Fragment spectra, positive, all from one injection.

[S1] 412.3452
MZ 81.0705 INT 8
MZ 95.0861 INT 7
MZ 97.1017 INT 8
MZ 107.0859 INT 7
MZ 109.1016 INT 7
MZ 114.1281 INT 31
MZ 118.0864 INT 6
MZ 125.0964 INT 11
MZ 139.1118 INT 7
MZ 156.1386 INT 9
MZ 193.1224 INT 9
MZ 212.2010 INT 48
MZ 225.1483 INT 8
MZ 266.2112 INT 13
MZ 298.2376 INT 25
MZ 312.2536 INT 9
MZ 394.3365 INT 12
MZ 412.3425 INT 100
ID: Precursor loses H2O to 394.3365. By mass alone: 156.1386 C9H18NO+, 125.0964 C8H13O+, 118.0864 C5H12NO2+, 114.1281 C7H16N+, 109.1016 C8H13+, 107.0859 C8H11+, 97.1017 C7H13+, 95.0861 C7H11+, 81.0705 C6H9+. No confident formula. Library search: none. Eluted at 7.6 min.

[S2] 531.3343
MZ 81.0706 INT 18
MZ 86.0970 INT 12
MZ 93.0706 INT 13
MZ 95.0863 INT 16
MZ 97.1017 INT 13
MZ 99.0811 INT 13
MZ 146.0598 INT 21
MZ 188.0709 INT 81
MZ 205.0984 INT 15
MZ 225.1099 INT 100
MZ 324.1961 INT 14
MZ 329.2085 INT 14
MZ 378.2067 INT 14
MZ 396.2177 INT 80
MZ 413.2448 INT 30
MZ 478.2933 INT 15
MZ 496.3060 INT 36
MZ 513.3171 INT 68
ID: By mass alone: 99.0811 C6H11O+, 97.1017 C7H13+, 95.0863 C7H11+, 93.0706 C7H9+, 86.0970 C5H12N+, 81.0706 C6H9+. No confident formula. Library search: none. Eluted at 7.6 min.

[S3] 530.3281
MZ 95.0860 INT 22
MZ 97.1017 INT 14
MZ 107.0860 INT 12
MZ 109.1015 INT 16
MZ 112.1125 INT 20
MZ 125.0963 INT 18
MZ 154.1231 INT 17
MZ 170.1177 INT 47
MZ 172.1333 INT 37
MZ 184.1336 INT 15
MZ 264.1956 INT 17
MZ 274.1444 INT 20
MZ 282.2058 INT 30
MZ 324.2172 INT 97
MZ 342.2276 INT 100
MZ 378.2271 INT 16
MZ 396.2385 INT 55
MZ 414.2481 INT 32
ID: By mass alone: 154.1231 C9H16NO+, 125.0963 C8H13O+, 112.1125 C7H14N+, 109.1015 C8H13+, 107.0860 C8H11+, 97.1017 C7H13+, 95.0860 C7H11+. No confident formula. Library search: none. Eluted at 7.8 min.

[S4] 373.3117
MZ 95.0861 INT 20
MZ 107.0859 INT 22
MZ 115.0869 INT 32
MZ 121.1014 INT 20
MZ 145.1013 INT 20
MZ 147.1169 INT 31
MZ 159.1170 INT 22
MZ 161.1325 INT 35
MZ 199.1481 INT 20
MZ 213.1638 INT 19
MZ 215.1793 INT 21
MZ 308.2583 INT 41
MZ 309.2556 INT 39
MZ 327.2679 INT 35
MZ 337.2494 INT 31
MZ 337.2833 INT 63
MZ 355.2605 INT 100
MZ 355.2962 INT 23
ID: Ion formula probably C25H41O2+. Eluted at 7.7 min.
Fragment ions: 95.0861 C7H11+ | 107.0859 C8H11+ | 121.1014 C9H13+ | 145.1013 C11H13+ | 147.1169 C11H15+ | 159.1170 C12H15+ | 161.1325 C12H17+ | 199.1481 C15H19+ | 213.1638 C16H21+ | 215.1793 C16H23+ | 327.2679 C23H35O+ (C2H6O lost)

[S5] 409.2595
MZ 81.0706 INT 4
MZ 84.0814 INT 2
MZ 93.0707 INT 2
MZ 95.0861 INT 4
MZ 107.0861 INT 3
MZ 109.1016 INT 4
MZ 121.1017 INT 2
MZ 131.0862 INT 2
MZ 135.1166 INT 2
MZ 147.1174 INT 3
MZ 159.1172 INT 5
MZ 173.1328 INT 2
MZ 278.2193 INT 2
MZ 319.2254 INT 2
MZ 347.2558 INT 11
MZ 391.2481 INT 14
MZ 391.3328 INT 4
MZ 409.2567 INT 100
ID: By mass alone: 173.1328 C13H17+, 159.1172 C12H15+, 147.1174 C11H15+, 135.1166 C10H15+, 131.0862 C10H11+, 121.1017 C9H13+, 109.1016 C8H13+, 107.0861 C8H11+, 95.0861 C7H11+, 93.0707 C7H9+, 84.0814 C5H10N+, 81.0706 C6H9+. No confident formula. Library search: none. Eluted at 7.6 min.

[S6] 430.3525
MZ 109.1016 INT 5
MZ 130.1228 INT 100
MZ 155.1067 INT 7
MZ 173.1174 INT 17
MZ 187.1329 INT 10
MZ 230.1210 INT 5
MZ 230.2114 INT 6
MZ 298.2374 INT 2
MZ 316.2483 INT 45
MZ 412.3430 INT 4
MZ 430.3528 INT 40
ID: Ion formula probably C24H48NO5+. A better scan would help confirm this. Eluted at 7.6 min.
Fragment ions: 109.1016 C8H13+ | 130.1228 C7H16NO+ | 155.1067 C9H15O2+ | 173.1174 C9H17O3+ | 187.1329 C10H19O3+ | 230.2114 C13H28NO2+ | 316.2483 C17H34NO4+ | 412.3430 C24H46NO4+ (H2O lost) | 430.3528 C24H48NO5+ (precursor)

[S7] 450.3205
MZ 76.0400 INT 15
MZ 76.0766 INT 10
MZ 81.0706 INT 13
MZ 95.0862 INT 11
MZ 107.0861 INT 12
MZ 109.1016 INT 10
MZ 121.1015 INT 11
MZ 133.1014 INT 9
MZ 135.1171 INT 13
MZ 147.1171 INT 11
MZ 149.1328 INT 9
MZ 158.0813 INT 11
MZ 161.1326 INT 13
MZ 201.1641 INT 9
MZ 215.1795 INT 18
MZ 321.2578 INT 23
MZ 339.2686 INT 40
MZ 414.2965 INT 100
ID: Composition C26H44NO5+; not identified further. Class: Steroids and steroid derivatives. Eluted at 7.7 min.
Fragment ions: 76.0400 C2H6NO2+ | 76.0766 C3H10NO+ | 81.0706 C6H9+ | 95.0862 C7H11+ | 107.0861 C8H11+ | 109.1016 C8H13+ | 121.1015 C9H13+ | 133.1014 C10H13+ | 135.1171 C10H15+ | 147.1171 C11H15+ | 149.1328 C11H17+ | 158.0813 C7H12NO3+ | 161.1326 C12H17+ | 201.1641 C15H21+ | 215.1795 C16H23+ | 321.2578 C24H33+ | 339.2686 C24H35O+

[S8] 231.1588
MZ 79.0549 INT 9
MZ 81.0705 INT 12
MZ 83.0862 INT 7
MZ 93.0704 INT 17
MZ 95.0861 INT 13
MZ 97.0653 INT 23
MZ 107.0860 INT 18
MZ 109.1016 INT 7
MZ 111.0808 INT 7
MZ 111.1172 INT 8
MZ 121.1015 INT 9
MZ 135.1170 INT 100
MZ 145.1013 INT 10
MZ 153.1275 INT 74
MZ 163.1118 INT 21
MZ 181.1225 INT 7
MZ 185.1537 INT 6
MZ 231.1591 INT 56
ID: Tentatively 11-methoxy-11-oxoundecanoic acid, COC(=O)CCCCCCCCCC(=O)O or a related isomer (C12H22O4, [M+H]+). Eluted at 7.4 min.
Possible structures for C12H22O4 [M+H]+ (probability): 11-methoxy-11-oxoundecanoic acid, COC(=O)CCCCCCCCCC(=O)O, p=17% | Dodecanedioic acid, O=C(O)CCCCCCCCCCC(=O)O, p=13% | something else, p=70%
Fragment ions: 79.0549 C6H7+ | 81.0705 C6H9+ | 83.0862 C6H11+ | 93.0704 C7H9+ | 95.0861 C7H11+ | 97.0653 C6H9O+ | 107.0860 C8H11+ | 109.1016 C8H13+ | 111.0808 C7H11O+ | 111.1172 C8H15+ | 121.1015 C9H13+ | 135.1170 C10H15+ (C2H8O4 lost) | 145.1013 C11H13+ (CH10O4 lost) | 153.1275 C10H17O+ (C2H6O3 lost) | 163.1118 C11H15O+ (CH8O3 lost) | 181.1225 C11H17O2+ (CH6O2 lost) | 185.1537 C11H21O2+ (CH2O2 lost) | 231.1591 C12H23O4+ (precursor)

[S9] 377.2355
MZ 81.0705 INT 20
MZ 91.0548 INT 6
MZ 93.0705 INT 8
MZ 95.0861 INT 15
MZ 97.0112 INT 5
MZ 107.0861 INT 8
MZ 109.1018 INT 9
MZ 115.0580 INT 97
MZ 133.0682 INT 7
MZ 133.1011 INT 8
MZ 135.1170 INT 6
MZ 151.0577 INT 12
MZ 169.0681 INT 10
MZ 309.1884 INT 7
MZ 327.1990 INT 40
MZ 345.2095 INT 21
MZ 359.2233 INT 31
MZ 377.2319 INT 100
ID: Precursor loses CH4O to 345.2095. By mass alone: 135.1170 C10H15+, 133.1011 C10H13+, 109.1018 C8H13+, 107.0861 C8H11+, 95.0861 C7H11+, 93.0705 C7H9+, 91.0548 C7H7+, 81.0705 C6H9+. No confident formula. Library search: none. Eluted at 7.4 min.

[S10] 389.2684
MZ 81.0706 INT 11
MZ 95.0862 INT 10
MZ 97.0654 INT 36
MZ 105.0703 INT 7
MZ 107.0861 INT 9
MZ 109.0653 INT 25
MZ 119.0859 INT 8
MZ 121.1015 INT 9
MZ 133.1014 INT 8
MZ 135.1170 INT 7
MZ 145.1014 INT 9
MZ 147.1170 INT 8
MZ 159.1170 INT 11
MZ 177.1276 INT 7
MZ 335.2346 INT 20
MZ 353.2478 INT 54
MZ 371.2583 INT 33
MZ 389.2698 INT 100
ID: Tentatively 12beta-Hydroxy-3-oxochol-4-en-24-oic Acid, CC(CCC(=O)O)C1CCC2C3CCC4=CC(=O)CCC4(C)C3CC(O)C12C or a related isomer (C24H36O4, [M+H]+). Class: Steroids and steroid derivatives. Eluted at 7.6 min.
Possible structures for C24H36O4 [M+H]+ (probability): 12beta-Hydroxy-3-oxochol-4-en-24-oic Acid, CC(CCC(=O)O)C1CCC2C3CCC4=CC(=O)CCC4(C)C3CC(O)C12C, p=34% | 7alpha-hydroxy-3-oxochol-4-en-24-oate, CC(CCC(=O)O)C1CCC2C3C(O)CC4=CC(=O)CCC4(C)C3CCC12C, p=9% | CC(CCC(=O)O)C1CCC2C3CCC4=CC(=O)CCC4(C)C3(O)CCC12C, p=6% | 6beta-Hydroxy-3-oxochol-4-en-24-oic Acid, CC(CCC(=O)O)C1CCC2C3CC(O)C4=CC(=O)CCC4(C)C3CCC12C, p=6% | something else, p=45%
Fragment ions: 81.0706 C6H9+ | 95.0862 C7H11+ | 97.0654 C6H9O+ | 105.0703 C8H9+ | 107.0861 C8H11+ | 109.0653 C7H9O+ | 119.0859 C9H11+ | 121.1015 C9H13+ | 133.1014 C10H13+ | 135.1170 C10H15+ | 145.1014 C11H13+ | 147.1170 C11H15+ | 159.1170 C12H15+ | 177.1276 C12H17O+ | 353.2478 C24H33O2+ (2 H2O lost) | 371.2583 C24H35O3+ (H2O lost) | 389.2698 C24H37O4+ (precursor)

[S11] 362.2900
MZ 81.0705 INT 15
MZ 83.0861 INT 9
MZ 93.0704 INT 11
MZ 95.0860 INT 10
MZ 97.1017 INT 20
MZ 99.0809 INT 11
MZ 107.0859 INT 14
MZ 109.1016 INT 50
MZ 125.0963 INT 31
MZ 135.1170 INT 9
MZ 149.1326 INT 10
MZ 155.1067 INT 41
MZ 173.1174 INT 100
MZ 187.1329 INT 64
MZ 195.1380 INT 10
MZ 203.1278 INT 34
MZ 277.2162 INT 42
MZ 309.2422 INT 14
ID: Likely formula C19H36O5 ([M+NH4]+, ion C19H40NO5+). Class: Fatty Acyls. Eluted at 7.6 min.
Fragment ions: 81.0705 C6H9+ | 83.0861 C6H11+ | 93.0704 C7H9+ | 95.0860 C7H11+ | 97.1017 C7H13+ | 99.0809 C6H11O+ | 107.0859 C8H11+ | 109.1016 C8H13+ | 125.0963 C8H13O+ | 135.1170 C10H15+ | 149.1326 C11H17+ | 155.1067 C9H15O2+ | 173.1174 C9H17O3+ | 187.1329 C10H19O3+ | 195.1380 C12H19O2+ | 203.1278 C10H19O4+ | 277.2162 C18H29O2+ (CH11NO3 lost) | 309.2422 C19H33O3+ (2 H2O + NH3 lost)

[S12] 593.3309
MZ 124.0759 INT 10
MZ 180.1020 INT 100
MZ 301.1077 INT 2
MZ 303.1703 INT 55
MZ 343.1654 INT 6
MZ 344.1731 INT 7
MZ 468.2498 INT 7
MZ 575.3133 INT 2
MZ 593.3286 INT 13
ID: Tentatively Urobilinogen, CCC1=C(C)C(Cc2[nH]c(Cc3[nH]c(CC4NC(=O)C(C)=C4CC)c(C)c3CCC(=O)O)c(CCC(=O)O)c2C)NC1=O (C33H44N4O6, [M+H]+). Eluted at 7.7 min.
Possible structures for C33H44N4O6 [M+H]+ (probability): Urobilinogen, CCC1=C(C)C(Cc2[nH]c(Cc3[nH]c(CC4NC(=O)C(C)=C4CC)c(C)c3CCC(=O)O)c(CCC(=O)O)c2C)NC1=O, p=70% | CCC1=C(C)C(Cc2[nH]c(Cc3[nH]c(CC4NC(=O)C(CC)=C4C)c(C)c3CCC(=O)O)c(CCC(=O)O)c2C)NC1=O, p=6% | something else, p=24%
Fragment ions: 124.0759 C7H10NO+ | 180.1020 C10H14NO2+ | 303.1703 C17H23N2O3+ | 343.1654 C19H23N2O4+ | 468.2498 C26H34N3O5+ | 593.3286 C33H45N4O6+ (precursor)

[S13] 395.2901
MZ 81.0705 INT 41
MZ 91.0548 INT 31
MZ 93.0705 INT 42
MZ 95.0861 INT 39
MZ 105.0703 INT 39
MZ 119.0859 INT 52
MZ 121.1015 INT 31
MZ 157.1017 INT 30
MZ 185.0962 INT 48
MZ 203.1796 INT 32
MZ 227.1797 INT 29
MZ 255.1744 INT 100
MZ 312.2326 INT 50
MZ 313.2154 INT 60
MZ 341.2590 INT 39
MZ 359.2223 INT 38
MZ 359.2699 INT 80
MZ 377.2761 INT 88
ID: Precursor loses 2 H2O to 359.2699, 3 H2O to 341.2590. By mass alone: 157.1017 C12H13+, 121.1015 C9H13+, 119.0859 C9H11+, 105.0703 C8H9+, 95.0861 C7H11+, 93.0705 C7H9+, 91.0548 C7H7+, 81.0705 C6H9+. Commonly read as 91.0548 (benzyl or tropylium), though other structures fit. No confident formula. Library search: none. Eluted at 7.5 min.

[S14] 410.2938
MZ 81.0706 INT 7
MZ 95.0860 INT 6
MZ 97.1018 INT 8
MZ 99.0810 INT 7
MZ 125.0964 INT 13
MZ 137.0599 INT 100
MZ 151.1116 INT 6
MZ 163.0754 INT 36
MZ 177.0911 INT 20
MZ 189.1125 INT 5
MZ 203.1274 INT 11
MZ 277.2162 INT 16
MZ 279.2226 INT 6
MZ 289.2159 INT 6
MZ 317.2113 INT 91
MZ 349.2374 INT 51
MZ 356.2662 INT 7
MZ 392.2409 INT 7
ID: By mass alone: 125.0964 C8H13O+, 99.0810 C6H11O+, 97.1018 C7H13+, 95.0860 C7H11+, 81.0706 C6H9+. No confident formula. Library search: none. Eluted at 7.5 min.

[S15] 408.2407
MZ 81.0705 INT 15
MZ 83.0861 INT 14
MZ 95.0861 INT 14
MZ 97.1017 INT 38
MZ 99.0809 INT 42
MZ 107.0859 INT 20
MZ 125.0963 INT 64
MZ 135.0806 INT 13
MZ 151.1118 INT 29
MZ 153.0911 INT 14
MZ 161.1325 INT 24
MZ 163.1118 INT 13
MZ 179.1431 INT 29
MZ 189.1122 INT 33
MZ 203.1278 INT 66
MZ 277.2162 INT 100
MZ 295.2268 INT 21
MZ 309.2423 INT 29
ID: Ranked ion formulas (unconfirmed): C19H38NO6S+ (score 0.75, explains 100%). If C19H38NO6S+: main product ions: 309.2423 C19H33O3+, 295.2268 C18H31O3+, 277.2162 C18H29O2+, 203.1278 C10H19O4+, 189.1122 C9H17O4+, 179.1431 C12H19O+, 163.1118 C11H15O+, 161.1325 C12H17+, 153.0911 C9H13O2+, 151.1118 C10H15O+, 135.0806 C9H11O+, 125.0963 C8H13O+, 107.0859 C8H11+, 99.0809 C6H11O+, 97.1017 C7H13+, 95.0861 C7H11+, 83.0861 C6H11+, 81.0705 C6H9+. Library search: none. Eluted at 7.5 min.

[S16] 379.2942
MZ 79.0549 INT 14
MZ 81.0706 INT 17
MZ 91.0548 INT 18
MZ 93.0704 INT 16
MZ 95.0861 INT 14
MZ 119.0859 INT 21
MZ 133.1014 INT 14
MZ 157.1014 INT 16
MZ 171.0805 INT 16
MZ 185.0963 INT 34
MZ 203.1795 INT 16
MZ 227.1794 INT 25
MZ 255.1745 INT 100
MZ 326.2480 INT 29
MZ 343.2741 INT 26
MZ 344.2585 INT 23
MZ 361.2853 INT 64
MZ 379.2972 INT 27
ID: Likely formula C22H38N2O3 ([M+H]+, ion C22H39N2O3+). Eluted at 7.8 min.
Fragment ions: 79.0549 C6H7+ | 81.0706 C6H9+ | 91.0548 C7H7+ | 93.0704 C7H9+ | 95.0861 C7H11+ | 119.0859 C9H11+ | 133.1014 C10H13+ | 157.1014 C12H13+ | 171.0805 C12H11O+ | 185.0963 C13H13O+ | 203.1795 C15H23+ | 326.2480 C22H32NO+ (2 H2O + NH3 lost) | 343.2741 C22H35N2O+ (2 H2O lost) | 344.2585 C22H34NO2+ (H2O + NH3 lost) | 361.2853 C22H37N2O2+ (H2O lost) | 379.2972 C22H39N2O3+ (precursor)

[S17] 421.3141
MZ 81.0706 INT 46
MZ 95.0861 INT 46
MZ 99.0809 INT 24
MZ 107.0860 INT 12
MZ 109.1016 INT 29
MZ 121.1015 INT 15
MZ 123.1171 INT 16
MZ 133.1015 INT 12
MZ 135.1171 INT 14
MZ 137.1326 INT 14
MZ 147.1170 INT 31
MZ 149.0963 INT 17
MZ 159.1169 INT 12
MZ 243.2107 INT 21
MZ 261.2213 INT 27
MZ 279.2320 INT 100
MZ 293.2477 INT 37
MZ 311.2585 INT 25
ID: By mass alone: 159.1169 C12H15+, 149.0963 C10H13O+, 147.1170 C11H15+, 137.1326 C10H17+, 135.1171 C10H15+, 133.1015 C10H13+, 123.1171 C9H15+, 121.1015 C9H13+, 109.1016 C8H13+, 107.0860 C8H11+, 99.0809 C6H11O+, 95.0861 C7H11+, 81.0706 C6H9+. Ranked ion formulas (unconfirmed): C26H45O2S+ (score 0.11, explains 95%). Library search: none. Eluted at 7.5 min.

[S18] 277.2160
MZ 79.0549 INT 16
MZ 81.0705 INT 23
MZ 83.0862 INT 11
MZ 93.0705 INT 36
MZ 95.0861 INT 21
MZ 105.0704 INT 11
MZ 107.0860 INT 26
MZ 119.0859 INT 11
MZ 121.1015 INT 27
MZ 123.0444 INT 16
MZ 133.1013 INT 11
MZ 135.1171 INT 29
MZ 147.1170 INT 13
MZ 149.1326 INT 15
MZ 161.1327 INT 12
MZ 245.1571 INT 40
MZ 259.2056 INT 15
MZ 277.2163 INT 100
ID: Composition C18H29O2+; not identified further. Class: Fatty Acyls. Eluted at 7.6 min.
Fragment ions: 79.0549 C6H7+ | 81.0705 C6H9+ | 83.0862 C6H11+ | 93.0705 C7H9+ | 95.0861 C7H11+ | 105.0704 C8H9+ | 107.0860 C8H11+ | 119.0859 C9H11+ | 121.1015 C9H13+ | 123.0444 C7H7O2+ | 133.1013 C10H13+ | 135.1171 C10H15+ | 147.1170 C11H15+ | 149.1326 C11H17+ | 161.1327 C12H17+ | 259.2056 C18H27O+ (H2O lost) | 277.2163 C18H29O2+ (precursor)

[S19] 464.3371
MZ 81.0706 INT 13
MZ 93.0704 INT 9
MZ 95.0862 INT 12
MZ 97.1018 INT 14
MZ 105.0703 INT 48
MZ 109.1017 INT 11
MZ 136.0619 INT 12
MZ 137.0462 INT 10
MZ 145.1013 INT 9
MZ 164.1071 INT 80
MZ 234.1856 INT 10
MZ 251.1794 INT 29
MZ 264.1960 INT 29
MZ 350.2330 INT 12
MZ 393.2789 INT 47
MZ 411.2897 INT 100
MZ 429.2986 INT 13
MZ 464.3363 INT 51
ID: Ranked ion formulas (unconfirmed): C27H46NO5+ (score 0.88, explains 89%). If right, neutral C27H45NO5, [M+H]+. If C27H46NO5+: fragment formulas: 411.2897 C27H39O3+, 393.2789 C27H37O2+, 350.2330 C20H32NO4+, 264.1960 C16H26NO2+, 251.1794 C19H23+, 234.1856 C15H24NO+, 164.1071 C10H14NO+, 145.1013 C11H13+, 109.1017 C8H13+, 105.0703 C8H9+, 97.1018 C7H13+, 95.0862 C7H11+, 93.0704 C7H9+, 81.0706 C6H9+. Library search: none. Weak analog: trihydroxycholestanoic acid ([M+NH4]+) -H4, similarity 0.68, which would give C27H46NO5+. Eluted at 7.5 min.

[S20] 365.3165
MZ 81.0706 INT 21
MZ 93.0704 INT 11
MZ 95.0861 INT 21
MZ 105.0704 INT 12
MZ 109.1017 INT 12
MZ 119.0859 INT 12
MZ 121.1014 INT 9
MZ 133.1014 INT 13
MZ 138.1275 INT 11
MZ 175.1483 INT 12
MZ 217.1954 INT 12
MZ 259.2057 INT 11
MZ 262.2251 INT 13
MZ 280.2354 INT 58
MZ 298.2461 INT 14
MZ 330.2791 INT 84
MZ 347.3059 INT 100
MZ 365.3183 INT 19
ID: Tentatively the lipid FA 18:3;O amide of putrescine (C22H40N2O2, [M+H]+). Eluted at 7.4 min.
Fragment ions: 81.0706 C6H9+ | 93.0704 C7H9+ | 95.0861 C7H11+ | 105.0704 C8H9+ | 109.1017 C8H13+ | 119.0859 C9H11+ | 121.1014 C9H13+ | 133.1014 C10H13+ | 138.1275 C9H16N+ | 175.1483 C13H19+ | 217.1954 C16H25+ | 330.2791 C22H36NO+ (H2O + NH3 lost) | 347.3059 C22H39N2O+ (H2O lost) | 365.3183 C22H41N2O2+ (precursor)

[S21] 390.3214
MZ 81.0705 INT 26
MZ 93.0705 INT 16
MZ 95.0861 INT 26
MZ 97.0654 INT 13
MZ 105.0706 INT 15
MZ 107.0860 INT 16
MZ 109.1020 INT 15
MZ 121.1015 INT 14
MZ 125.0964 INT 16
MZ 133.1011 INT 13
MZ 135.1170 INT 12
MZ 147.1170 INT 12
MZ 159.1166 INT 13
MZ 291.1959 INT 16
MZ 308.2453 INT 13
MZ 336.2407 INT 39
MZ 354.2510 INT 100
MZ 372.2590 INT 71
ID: Ion formula probably C21H44NO5+. This spectrum alone may not be enough to confirm it. Eluted at 7.5 min.
Fragment ions: 81.0705 C6H9+ | 93.0705 C7H9+ | 95.0861 C7H11+ | 97.0654 C6H9O+ | 105.0706 C8H9+ | 107.0860 C8H11+ | 109.1020 C8H13+ | 121.1015 C9H13+ | 125.0964 C8H13O+ | 133.1011 C10H13+ | 135.1170 C10H15+ | 147.1170 C11H15+ | 159.1166 C12H15+ | 308.2453 C15H34NO5+ (C6H10 lost)

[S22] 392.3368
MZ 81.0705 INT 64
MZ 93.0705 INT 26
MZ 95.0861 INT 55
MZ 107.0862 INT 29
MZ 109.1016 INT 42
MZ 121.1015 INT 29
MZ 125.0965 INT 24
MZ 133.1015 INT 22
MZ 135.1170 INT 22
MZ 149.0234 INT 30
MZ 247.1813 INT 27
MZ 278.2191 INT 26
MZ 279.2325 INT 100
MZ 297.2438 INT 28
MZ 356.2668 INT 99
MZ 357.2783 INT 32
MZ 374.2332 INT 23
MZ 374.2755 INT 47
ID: By mass alone: 135.1170 C10H15+, 133.1015 C10H13+, 125.0965 C8H13O+, 121.1015 C9H13+, 109.1016 C8H13+, 107.0862 C8H11+, 95.0861 C7H11+, 93.0705 C7H9+, 81.0705 C6H9+. No confident formula. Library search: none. Eluted at 7.4 min.

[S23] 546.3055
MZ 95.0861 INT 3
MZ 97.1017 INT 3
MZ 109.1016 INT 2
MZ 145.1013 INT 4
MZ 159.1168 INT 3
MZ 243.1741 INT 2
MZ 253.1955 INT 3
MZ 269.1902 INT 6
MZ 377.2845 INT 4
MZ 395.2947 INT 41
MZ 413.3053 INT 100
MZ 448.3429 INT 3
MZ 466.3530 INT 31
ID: Ranked ion formulas (unconfirmed): C25H49NNaO8S+ (score 0.12, explains 100%). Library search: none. Eluted at 7.4 min.

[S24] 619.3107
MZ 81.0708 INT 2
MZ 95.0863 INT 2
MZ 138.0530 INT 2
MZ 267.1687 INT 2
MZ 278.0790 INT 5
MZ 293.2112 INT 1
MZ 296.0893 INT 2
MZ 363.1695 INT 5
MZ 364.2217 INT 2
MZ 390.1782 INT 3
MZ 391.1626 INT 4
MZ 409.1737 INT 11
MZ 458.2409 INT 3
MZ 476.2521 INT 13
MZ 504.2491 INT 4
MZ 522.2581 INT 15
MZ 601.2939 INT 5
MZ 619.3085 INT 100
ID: By mass alone: 95.0863 C7H11+, 81.0708 C6H9+. No confident formula. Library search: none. Eluted at 7.4 min.

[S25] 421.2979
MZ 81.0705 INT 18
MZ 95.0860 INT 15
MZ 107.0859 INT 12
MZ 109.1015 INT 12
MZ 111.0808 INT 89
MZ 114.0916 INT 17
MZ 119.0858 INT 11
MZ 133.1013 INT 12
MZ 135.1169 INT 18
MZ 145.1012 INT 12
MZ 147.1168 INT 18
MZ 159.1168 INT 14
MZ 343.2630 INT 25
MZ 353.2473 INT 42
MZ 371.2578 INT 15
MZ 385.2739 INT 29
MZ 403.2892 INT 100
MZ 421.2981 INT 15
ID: Precursor loses H2O to 403.2892. By mass alone: 159.1168 C12H15+, 147.1168 C11H15+, 145.1012 C11H13+, 135.1169 C10H15+, 133.1013 C10H13+, 119.0858 C9H11+, 114.0916 C6H12NO+, 111.0808 C7H11O+, 109.1015 C8H13+, 107.0859 C8H11+, 95.0860 C7H11+, 81.0705 C6H9+. Ranked ion formulas (unconfirmed): C24H42N2O2P+ (score 0.14, explains 90%). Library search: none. Eluted at 7.8 min.

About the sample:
Organism or sample type: Mus musculus
Acquired on: Q Exactive
Preparation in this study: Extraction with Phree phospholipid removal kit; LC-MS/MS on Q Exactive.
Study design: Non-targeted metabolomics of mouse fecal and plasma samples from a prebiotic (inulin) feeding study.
This injection: treatment: inulin prebiotic; extract: Phree phospholipid removal kit; material: feces
Project: Plasma and Fecal Samples
Keywords: metabolomics, plasma
Accession: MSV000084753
